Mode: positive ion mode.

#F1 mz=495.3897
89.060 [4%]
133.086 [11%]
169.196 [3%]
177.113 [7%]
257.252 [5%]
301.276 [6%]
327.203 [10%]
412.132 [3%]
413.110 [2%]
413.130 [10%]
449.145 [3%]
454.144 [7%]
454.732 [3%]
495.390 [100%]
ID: Ion C26H55O8+, likely [M+H]+ of C26H54O8; structure open. Retention time: 9.7 min.

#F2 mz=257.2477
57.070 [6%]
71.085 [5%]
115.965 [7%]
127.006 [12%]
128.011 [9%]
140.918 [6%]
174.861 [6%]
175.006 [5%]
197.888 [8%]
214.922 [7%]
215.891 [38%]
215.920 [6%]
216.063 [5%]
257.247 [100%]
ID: Ion formula probably C16H33O2+. Retention time: 9.6 min.

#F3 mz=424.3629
89.059 [4%]
133.087 [6%]
237.152 [4%]
239.151 [9%]
295.196 [9%]
296.198 [28%]
337.218 [3%]
341.201 [5%]
342.203 [16%]
383.233 [6%]
407.338 [100%] (C22H47O6+)
424.362 [24%] (C22H50NO6+ precursor)
ID: [M+NH4]+ of C22H46O6; probably Laureth-5, CCCCCCCCCCCCOCCOCCOCCOCCOCCO or a near isomer. Retention time: 9.6 min.
Candidates for C22H46O6 [M+NH4]+, with the chance of each: Laureth-5, CCCCCCCCCCCCOCCOCCOCCOCCOCCO, p=78%; none of these, p=22%

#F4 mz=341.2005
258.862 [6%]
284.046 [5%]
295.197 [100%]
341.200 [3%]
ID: Tentative formulas, best first: C16H29N4O2S+ (44% of fragment height). Retention time: 9.7 min.

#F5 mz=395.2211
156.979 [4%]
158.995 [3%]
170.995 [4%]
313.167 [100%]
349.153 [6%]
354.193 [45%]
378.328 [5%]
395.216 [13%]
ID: Tentative formulas, best first: C17H35N2O6S+ (91% of fragment height). Retention time: 9.5 min.

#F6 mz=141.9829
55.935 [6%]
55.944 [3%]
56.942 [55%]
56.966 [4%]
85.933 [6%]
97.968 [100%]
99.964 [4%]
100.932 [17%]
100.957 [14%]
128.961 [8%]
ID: Reads as inorganic or metal-containing ion. Retention time: 9.6 min.

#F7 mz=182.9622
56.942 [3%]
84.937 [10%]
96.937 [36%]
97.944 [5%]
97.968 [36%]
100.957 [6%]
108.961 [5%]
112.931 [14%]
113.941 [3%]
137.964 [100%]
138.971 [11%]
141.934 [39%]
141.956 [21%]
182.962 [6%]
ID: Reads as inorganic or metal-containing ion. Retention time: 9.6 min.

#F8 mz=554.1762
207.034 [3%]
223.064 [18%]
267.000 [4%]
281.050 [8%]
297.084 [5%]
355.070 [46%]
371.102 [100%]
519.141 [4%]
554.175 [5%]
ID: Reads as siloxane background ion. Retention time: 9.7 min.

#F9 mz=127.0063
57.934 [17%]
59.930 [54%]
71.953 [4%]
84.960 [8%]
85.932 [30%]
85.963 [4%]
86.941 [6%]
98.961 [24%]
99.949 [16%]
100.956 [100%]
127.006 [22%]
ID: Reads as inorganic or metal-containing ion. Retention time: 9.6 min.

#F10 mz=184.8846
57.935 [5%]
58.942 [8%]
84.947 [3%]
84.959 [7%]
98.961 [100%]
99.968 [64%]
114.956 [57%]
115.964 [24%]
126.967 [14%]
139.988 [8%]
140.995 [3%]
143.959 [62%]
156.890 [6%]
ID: Reads as inorganic or metal-containing ion. Retention time: 9.6 min.

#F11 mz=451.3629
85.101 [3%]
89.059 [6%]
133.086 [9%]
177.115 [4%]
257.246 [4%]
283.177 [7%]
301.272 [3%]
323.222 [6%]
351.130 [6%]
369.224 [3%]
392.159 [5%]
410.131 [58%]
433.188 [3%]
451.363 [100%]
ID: The ion is C24H51O7+. Retention time: 9.7 min.

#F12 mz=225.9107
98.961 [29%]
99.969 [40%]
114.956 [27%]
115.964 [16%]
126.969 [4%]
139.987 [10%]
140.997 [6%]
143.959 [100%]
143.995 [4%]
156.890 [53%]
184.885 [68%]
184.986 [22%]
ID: Reads as inorganic or metal-containing ion. Retention time: 9.6 min.

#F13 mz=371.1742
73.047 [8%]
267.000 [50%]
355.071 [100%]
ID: Reads as siloxane background ion. Retention time: 9.6 min.

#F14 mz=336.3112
89.060 [12%]
133.086 [15%]
151.097 [35%] (C6H15O4+)
257.249 [3%]
295.197 [6%]
319.284 [100%] (C18H39O4+)
ID: [M+NH4]+ of C18H38O4; a weak lead is Triethylene Glycol Monododecyl Ether, CCCCCCCCCCCCOCCOCCOCCO or something close to it. Class: Organooxygen compounds. Retention time: 9.8 min.
Candidates for C18H38O4 [M+NH4]+, with the chance of each: Triethylene Glycol Monododecyl Ether, CCCCCCCCCCCCOCCOCCOCCO, p=65%; 2-[2-[2-(10-methylundecoxy)ethoxy]ethoxy]ethanol, CC(C)CCCCCCCCCOCCOCCOCCO, p=7%; 2-[2-[2-(3-methylundecoxy)ethoxy]ethoxy]ethanol, CCCCCCCCC(C)CCOCCOCCOCCO, p=4%; 2-[2-[2-(9-methylundecoxy)ethoxy]ethoxy]ethanol, CCC(C)CCCCCCCCOCCOCCOCCO, p=4%; none of these, p=20%

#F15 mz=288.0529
111.117 [1%]
112.120 [1%]
188.975 [1%]
205.001 [1%]
207.032 [9%] (C10H8ClN2O+)
218.883 [1%]
242.038 [2%]
246.883 [2%]
247.088 [1%]
262.991 [1%]
272.022 [23%] (C13H7ClN3O2+)
279.048 [4%]
280.037 [17%]
288.053 [100%] (C14H11ClN3O2+ precursor)
ID: Ion formula probably C14H11ClN3O2+. Retention time: 9.6 min.

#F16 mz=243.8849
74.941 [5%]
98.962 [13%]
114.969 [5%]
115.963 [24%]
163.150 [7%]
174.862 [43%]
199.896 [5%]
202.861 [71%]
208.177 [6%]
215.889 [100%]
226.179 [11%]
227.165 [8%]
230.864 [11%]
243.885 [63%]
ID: Reads as inorganic or metal-containing ion. Retention time: 9.5 min.

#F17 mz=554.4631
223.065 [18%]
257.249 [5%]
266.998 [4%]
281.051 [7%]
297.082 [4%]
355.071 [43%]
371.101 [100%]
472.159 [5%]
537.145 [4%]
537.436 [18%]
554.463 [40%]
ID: Reads as siloxane background ion. Retention time: 9.5 min.

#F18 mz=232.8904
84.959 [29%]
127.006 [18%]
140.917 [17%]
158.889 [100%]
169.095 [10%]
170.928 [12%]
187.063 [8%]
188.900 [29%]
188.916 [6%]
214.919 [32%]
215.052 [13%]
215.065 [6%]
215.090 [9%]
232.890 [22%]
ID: Reads as inorganic or metal-containing ion. Retention time: 9.6 min.

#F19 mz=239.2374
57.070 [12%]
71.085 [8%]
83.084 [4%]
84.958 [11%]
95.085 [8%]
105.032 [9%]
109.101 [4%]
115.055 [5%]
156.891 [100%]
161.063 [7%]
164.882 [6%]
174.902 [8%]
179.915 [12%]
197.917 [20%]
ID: Ion formula probably C16H31O+. Another ion of the same compound would help confirm this. Much of the strong signal is not assigned to this ion. Retention time: 9.6 min.

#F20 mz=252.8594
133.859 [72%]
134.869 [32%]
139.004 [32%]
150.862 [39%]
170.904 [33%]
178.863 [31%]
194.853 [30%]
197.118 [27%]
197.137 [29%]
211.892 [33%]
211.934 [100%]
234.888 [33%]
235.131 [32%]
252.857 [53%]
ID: Unknown. Retention time: 9.5 min.

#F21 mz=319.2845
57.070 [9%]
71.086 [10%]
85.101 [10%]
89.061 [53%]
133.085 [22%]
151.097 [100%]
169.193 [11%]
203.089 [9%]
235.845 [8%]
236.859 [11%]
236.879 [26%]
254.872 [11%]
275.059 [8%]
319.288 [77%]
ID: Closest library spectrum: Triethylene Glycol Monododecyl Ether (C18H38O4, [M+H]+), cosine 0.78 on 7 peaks; too weak to name it. Tentative formulas, best first: C18H39O4+ (45% of fragment height). Fragments with one fitting formula: 89.061 C4H9O2+, 85.101 C6H13+, 71.086 C5H11+, 57.070 C4H9+. Commonly read as 89.061 (polyethylene glycol unit), though other structures fit. Retention time: 9.8 min.

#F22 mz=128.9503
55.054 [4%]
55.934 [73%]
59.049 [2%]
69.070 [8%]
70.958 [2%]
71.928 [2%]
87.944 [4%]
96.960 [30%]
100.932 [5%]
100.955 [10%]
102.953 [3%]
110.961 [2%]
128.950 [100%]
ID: Ion formula probably C2H3Cl2O2+. Retention time: 10.0 min.

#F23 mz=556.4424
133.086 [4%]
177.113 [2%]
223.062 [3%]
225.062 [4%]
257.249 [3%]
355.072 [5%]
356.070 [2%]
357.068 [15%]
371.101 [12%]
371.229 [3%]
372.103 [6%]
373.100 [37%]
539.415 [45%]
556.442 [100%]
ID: Ion C28H62NO9+, likely [M+NH4]+ of C28H58O9; structure open. Retention time: 9.7 min.

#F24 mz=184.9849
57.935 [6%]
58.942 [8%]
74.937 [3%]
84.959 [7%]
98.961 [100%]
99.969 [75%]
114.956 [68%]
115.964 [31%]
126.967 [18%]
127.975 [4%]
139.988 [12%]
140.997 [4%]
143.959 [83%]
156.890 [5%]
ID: Reads as inorganic or metal-containing ion. Retention time: 9.6 min.

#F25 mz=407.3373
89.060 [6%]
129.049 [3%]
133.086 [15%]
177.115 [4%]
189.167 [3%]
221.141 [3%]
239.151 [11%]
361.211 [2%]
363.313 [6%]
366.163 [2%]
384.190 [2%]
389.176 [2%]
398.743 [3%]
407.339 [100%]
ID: [M+H]+ of C22H46O6; probably Laureth-5, CCCCCCCCCCCCOCCOCCOCCOCCOCCO or a near isomer. Retention time: 9.8 min.

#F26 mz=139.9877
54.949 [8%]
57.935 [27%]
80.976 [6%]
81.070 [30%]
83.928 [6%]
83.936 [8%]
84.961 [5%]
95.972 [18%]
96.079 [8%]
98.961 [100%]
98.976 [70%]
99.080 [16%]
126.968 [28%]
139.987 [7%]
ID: Reads as inorganic or metal-containing ion. Retention time: 9.6 min.

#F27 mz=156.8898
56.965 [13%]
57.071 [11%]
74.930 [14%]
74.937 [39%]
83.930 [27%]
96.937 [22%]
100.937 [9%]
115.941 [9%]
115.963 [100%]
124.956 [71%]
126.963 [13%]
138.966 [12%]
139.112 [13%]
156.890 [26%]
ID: Reads as inorganic or metal-containing ion. Retention time: 9.7 min.

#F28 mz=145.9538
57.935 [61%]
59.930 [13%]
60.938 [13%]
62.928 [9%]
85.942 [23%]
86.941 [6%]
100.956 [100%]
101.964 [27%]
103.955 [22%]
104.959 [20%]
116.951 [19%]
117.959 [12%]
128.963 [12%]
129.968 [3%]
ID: Reads as inorganic or metal-containing ion. Retention time: 9.6 min.

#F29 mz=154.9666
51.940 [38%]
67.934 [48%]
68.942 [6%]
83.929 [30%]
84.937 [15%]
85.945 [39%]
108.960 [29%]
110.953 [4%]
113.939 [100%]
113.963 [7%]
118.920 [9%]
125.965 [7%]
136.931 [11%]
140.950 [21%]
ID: Reads as inorganic or metal-containing ion. Retention time: 9.8 min.

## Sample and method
Organism or sample type: Escherichia coli
Instrument: TripleTOF 6600
This injection: strain: W3110; time: 24 h (stationary phase)
Study: Multi-omics of E coli W3110 microbeMASST submission
Keywords: Lipidome, Metabolome, Growth phase, E. coli W3110
